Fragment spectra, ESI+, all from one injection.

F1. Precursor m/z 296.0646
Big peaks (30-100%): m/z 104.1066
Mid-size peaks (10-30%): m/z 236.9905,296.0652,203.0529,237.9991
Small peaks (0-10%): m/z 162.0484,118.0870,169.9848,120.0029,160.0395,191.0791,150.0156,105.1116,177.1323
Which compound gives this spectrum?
[M+K]+ of C8H20NO6P, probably Glycero-3-phosphocholine, C[N+](C)(C)CCOP(=O)([O-])OCC(O)CO. This scan alone may not settle the call. RT = 0.3 min.
Ranked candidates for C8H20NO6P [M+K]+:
- 0.80 Glycero-3-phosphocholine, C[N+](C)(C)CCOP(=O)([O-])OCC(O)CO
- 0.20 other
Annotated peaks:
- 296.0652: C8H20KNO6P+ (precursor)
- 236.9905: C5H11KO6P+ (piece *CCOP(=O)([O-])OCC(O)CO)
- 104.1066: C5H14NO+ choline

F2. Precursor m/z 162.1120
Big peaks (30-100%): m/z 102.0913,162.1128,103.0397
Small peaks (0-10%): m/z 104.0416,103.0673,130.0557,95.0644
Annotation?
The ion is C7H16NO3+. This scan alone may not settle the call. RT = 0.3 min.
Annotated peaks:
- 162.1128: C7H16NO3+ (precursor)
- 103.0397: C4H7O3+ loss of C3H9N
- 102.0913: C5H12NO+ loss of C2H4O2

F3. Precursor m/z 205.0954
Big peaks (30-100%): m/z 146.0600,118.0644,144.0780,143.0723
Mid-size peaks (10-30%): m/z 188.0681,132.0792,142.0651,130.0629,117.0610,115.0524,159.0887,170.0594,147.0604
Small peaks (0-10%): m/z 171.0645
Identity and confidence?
Tentative composition C11H13N2O2+. This scan alone may not settle the call. RT = 0.8 min.
Ranked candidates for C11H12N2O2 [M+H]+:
- 0.17 Tryptophan, NC(Cc1c[nH]c2ccccc12)C(=O)O
- 0.83 other
Annotated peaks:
- 170.0594: C11H8NO+ loss of H2O + NH3
- 146.0600: C9H8NO+ loss of C2H5NO
- 143.0723: C10H9N+•
- 142.0651: C10H8N+ loss of CH5NO2
- 118.0644: C8H8N+ loss of C3H5NO2

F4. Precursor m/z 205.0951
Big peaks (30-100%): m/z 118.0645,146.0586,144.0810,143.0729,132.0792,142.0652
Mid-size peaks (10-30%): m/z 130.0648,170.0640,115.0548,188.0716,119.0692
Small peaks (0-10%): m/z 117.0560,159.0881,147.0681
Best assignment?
By mass alone: 130.0648 C9H8N+, 118.0645 C8H8N+. Often a marker: 130.0648 (indole methylene); isomers are possible. Formula: undetermined. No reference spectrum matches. RT = 1.3 min

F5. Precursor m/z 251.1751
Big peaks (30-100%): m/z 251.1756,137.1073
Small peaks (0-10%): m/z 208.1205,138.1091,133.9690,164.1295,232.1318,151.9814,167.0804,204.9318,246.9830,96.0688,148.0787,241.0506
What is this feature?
Tentative composition C14H23N2O2+. RT = 2.9 min.
Annotated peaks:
- 251.1756: C14H23N2O2+ (precursor)
- 208.1205: C11H16N2O2+•
- 167.0804: C8H11N2O2+ loss of C6H12
- 137.1073: C8H13N2+

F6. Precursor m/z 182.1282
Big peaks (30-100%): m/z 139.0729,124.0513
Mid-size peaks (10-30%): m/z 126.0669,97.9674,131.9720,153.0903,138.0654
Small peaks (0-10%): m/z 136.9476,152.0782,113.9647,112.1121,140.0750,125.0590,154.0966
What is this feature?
Tentative composition C9H16N3O+. This spectrum alone may not be enough to confirm it. RT = 3.0 min.
Annotated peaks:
- 154.0966: C7H12N3O+ loss of C2H4
- 153.0903: C7H11N3O+•
- 139.0729: C6H9N3O+•
- 138.0654: C6H8N3O+ loss of C3H8
- 112.1121: C7H14N+ loss of C2H2N2O

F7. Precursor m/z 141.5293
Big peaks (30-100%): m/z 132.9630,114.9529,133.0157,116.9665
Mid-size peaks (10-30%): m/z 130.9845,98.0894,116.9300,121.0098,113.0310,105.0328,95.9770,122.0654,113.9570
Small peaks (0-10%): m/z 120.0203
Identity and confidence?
Reads as inorganic or metal-containing ion. RT = 3.2 min

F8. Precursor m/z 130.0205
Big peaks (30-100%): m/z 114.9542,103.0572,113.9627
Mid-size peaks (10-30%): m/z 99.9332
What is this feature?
Reads as inorganic or metal-containing ion. RT = 3.2 min

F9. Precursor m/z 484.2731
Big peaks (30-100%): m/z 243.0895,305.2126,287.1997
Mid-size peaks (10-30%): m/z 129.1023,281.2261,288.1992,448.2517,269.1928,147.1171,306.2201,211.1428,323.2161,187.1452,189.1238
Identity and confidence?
Tentatively CC(CC(=O)NCCS(=O)(=O)O)C1CCC2C3C(O)CC4CC(O)CCC4(C)C3CC(O)C12C or a related isomer (C25H43NO7S, [M+H-H2O]+). Likely class: Steroids and steroid derivatives. This scan alone may not settle the call. RT = 3.4 min.
Annotated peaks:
- 448.2517: C25H38NO4S+ loss of 2 H2O
- 306.2201: C22H28N+
- 305.2126: C16H33O3S+
- 288.1992: C15H30NO2S+
- 287.1997: C19H27O2+
- 281.2261: C21H29+
- 269.1928: C16H29OS+
- 243.0895: C8H19O6S+
- 147.1171: C11H15+

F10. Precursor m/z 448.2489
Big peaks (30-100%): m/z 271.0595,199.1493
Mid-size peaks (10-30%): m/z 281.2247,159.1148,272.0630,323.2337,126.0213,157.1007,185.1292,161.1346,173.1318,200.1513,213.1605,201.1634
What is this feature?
Tentative composition C25H38NO4S+. This scan alone may not settle the call. Some main peaks are unassigned, so the spectrum may be mixed. RT = 3.5 min

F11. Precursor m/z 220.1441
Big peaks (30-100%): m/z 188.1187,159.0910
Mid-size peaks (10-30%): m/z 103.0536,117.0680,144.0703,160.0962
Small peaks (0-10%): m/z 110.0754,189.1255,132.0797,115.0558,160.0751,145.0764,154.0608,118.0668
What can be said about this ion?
Neutral losses: CH4O to 188.1187. Tentative formulas, best first: C12H18N3O+ (56% of fragment height). If right, neutral C12H17N3O, [M+H]+. Assuming C12H18N3O+: peaks explained: 188.1187 C11H14N3+, 160.0751 C10H10NO+, 159.0910 C10H11N2+, 132.0797 C9H10N+, 103.0536 C8H7+. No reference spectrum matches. RT = 3.6 min

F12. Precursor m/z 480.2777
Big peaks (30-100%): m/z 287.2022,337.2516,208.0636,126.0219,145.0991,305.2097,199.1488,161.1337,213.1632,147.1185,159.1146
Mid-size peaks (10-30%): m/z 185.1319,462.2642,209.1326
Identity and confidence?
Tentative composition C26H42NO5S+. RT = 3.7 min.
Annotated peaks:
- 462.2642: C26H40NO4S+ loss of H2O
- 337.2516: C24H33O+
- 305.2097: C19H29O3+
- 287.2022: C16H31O2S+
- 213.1632: C16H21+
- 209.1326: C16H17+
- 208.0636: C7H14NO4S+
- 185.1319: C14H17+
- 126.0219: C2H8NO3S+

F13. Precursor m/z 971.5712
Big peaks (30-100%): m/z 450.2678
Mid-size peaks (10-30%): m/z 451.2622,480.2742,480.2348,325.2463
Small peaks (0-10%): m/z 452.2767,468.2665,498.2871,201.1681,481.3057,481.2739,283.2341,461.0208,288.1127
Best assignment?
Tentative composition C50H87N2O12S2+. RT = 4.0 min.
Annotated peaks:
- 468.2665: C35H34N+
- 325.2463: C18H33N2O3+

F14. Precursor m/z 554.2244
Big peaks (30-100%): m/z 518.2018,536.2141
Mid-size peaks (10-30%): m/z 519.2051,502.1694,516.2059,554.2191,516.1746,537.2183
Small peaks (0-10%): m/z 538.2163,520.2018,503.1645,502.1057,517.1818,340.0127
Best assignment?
Neutral losses: H2O to 536.2141, 2 H2O to 518.2018. Formula: undetermined. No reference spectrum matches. RT = 4.5 min

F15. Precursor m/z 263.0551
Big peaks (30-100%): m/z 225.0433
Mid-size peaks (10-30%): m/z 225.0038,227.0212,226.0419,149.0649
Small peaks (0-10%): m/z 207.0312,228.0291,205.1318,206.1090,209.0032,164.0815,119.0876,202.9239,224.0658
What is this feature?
Reads as siloxane background ion. RT = 4.8 min

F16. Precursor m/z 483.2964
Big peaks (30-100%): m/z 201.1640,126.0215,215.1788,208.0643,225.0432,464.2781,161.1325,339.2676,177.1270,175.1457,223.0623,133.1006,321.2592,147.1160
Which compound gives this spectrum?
By mass alone: 161.1325 C12H17+, 147.1160 C11H15+, 133.1006 C10H13+. Formula: undetermined. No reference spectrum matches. RT = 4.8 min

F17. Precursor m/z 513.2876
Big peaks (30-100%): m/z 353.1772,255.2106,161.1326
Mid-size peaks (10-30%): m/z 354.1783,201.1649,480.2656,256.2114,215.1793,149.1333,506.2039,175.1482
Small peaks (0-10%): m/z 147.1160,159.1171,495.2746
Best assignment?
Tentative composition C27H45O7S+. Likely class: Steroids and steroid derivatives. This scan alone may not settle the call. RT = 4.9 min.
Annotated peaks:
- 495.2746: C27H43O6S+ loss of H2O
- 353.1772: C19H29O4S+
- 255.2106: C19H27+
- 215.1793: C16H23+
- 175.1482: C13H19+
- 161.1326: C12H17+
- 159.1171: C12H15+
- 147.1160: C11H15+

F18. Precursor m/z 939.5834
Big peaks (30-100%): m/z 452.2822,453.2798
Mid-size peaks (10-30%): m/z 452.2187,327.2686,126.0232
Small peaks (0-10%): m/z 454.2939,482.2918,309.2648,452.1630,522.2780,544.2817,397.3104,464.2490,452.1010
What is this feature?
Tentative composition C50H87N2O10S2+. Another ion of the same compound would help confirm this. RT = 4.9 min.
Annotated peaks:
- 454.2939: C28H40NO4+
- 327.2686: C23H35O+

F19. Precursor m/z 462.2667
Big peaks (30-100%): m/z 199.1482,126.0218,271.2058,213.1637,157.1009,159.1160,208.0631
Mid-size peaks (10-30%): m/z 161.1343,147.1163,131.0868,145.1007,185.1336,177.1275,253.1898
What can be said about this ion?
Tentative composition C26H40NO4S+. RT = 5.1 min.
Annotated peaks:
- 271.2058: C19H27O+
- 213.1637: C16H21+
- 208.0631: C7H14NO4S+
- 199.1482: C15H19+
- 177.1275: C12H17O+
- 159.1160: C12H15+
- 157.1009: C12H13+
- 147.1163: C11H15+
- 145.1007: C11H13+
- 126.0218: C2H8NO3S+

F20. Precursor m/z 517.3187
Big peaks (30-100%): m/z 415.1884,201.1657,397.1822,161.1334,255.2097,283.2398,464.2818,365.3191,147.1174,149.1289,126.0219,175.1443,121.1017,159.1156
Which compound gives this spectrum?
The ion is C27H49O7S+. This scan alone may not settle the call. RT = 5.2 min

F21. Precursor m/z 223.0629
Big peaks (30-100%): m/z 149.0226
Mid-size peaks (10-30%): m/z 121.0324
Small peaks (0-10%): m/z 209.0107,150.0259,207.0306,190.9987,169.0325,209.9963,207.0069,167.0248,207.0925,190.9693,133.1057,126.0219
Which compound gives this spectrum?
Likely calcium adduct ion: CaC10H15O3+. RT = 5.3 min

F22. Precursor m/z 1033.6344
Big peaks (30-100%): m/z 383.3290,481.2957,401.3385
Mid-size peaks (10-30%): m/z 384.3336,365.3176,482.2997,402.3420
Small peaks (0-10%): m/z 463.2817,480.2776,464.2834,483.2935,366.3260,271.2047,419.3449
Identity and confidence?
Tentative composition C54H97O14S2+. RT = 5.4 min.
Annotated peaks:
- 463.2817: C30H39O4+
- 401.3385: C27H45O2+
- 383.3290: C27H43O+
- 365.3176: C27H41+
- 271.2047: C19H27O+

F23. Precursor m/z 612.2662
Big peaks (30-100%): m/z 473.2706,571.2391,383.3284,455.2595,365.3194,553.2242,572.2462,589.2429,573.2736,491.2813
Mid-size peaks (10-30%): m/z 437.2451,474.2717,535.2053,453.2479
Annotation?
Formula: undetermined. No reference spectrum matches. RT = 5.5 min

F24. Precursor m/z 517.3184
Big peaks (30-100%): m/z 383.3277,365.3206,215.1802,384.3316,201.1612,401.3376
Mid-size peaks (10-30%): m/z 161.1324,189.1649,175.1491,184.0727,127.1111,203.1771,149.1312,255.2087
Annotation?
Likely formula C27H48O7S ([M+H]+, ion C27H49O7S+). RT = 5.5 min

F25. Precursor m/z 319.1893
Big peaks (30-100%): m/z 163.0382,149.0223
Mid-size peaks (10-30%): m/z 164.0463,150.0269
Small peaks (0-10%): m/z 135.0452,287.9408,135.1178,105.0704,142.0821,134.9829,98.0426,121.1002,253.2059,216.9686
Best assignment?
Tentative composition C19H27O4+. RT = 5.6 min.
Annotated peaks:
- 164.0463: C9H8O3+•
- 163.0382: C9H7O3+
- 149.0223: C8H5O3+
- 105.0704: C8H9+

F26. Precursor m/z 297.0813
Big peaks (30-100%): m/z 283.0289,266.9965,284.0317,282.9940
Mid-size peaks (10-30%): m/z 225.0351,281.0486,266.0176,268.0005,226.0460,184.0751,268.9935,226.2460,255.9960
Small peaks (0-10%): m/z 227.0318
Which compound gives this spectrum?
Reads as siloxane background ion. This scan alone may not settle the call. RT = 5.8 min

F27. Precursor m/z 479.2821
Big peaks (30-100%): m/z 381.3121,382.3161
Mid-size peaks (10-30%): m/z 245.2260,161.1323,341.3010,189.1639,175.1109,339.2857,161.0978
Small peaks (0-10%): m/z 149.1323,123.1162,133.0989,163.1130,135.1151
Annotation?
By mass alone: 161.1323 C12H17+, 149.1323 C11H17+, 123.1162 C9H15+. Formula: undetermined. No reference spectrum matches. RT = 6.3 min

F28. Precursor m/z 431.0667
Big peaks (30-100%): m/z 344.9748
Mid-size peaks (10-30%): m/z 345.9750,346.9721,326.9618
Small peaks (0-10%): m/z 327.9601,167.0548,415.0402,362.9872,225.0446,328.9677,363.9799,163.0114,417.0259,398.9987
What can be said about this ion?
Reads as inorganic or metal-containing ion. RT = 6.8 min

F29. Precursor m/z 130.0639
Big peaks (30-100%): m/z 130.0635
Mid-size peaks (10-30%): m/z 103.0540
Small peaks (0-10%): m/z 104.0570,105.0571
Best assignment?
Likely formula C9H7N ([M+H]+, ion C9H8N+). RT = 6.9 min.
Ranked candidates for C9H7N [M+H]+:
- 0.25 Isoquinoline, c1ccc2cnccc2c1
- 0.75 other
Annotated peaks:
- 130.0635: C9H8N+ (precursor)
- 105.0571: C7H7N+•
- 103.0540: C8H7+ loss of HCN

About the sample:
Source given for the study: animalia
Acquired on: maXis
Preparation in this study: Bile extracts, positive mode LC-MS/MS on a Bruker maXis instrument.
Material: bile
Method: positive mode LC-MS/MS, maXis
Data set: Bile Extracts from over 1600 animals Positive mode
Tags: Bile Acids, Animals, Bile Salts
MassIVE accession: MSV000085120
